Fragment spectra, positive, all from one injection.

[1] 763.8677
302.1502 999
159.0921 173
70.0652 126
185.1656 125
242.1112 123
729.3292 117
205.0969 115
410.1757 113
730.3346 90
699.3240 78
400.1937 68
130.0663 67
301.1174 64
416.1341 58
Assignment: Small ions: 159.0921 C10H11N2+, 70.0652 C4H8N+. Often a marker: 159.0921 (tryptophan immonium); isomers are possible. RT 253 s.

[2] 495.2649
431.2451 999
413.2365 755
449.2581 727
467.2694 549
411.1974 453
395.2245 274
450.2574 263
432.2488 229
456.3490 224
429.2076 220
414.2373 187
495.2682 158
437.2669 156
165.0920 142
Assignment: Tentative formulas, best first: C24H39N4O5S+ 0.09. Neutral losses: CO to 467.2694, CH2O2 to 449.2581. RT 346 s.

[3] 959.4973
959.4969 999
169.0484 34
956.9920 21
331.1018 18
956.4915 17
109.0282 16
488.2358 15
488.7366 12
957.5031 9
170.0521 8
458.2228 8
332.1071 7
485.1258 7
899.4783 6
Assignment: Best ion formula, uncertain: C49H76NaO17+. This scan alone may not settle the call. RT 405 s.

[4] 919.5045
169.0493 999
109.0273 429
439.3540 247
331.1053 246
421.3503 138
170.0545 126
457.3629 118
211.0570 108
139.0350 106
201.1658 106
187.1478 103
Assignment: Best ion formula, uncertain: C49H75O16+. This ion alone may not settle the call. RT 406 s.

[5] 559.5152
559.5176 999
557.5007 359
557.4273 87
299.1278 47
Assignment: Likely inorganic or metal-containing ion. This scan alone may not settle the call. Estimated probability 0.73. RT 673 s.

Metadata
Organism or sample type: Acinonyx jubatus
Instrument: maXis
Preparation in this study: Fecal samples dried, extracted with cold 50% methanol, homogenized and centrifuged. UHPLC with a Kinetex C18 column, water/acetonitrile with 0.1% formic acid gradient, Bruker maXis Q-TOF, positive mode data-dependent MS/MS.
Treatment: diet transition phase 2
Material: feces
Method: C18 UHPLC, maXis Q-TOF, positive mode
Extract: 50% methanol
Project: SEED - Cheetah diet / livers necrosis study - Ion Identity Networking
Tags: cheetah, liver, diet, food, fecal
MassIVE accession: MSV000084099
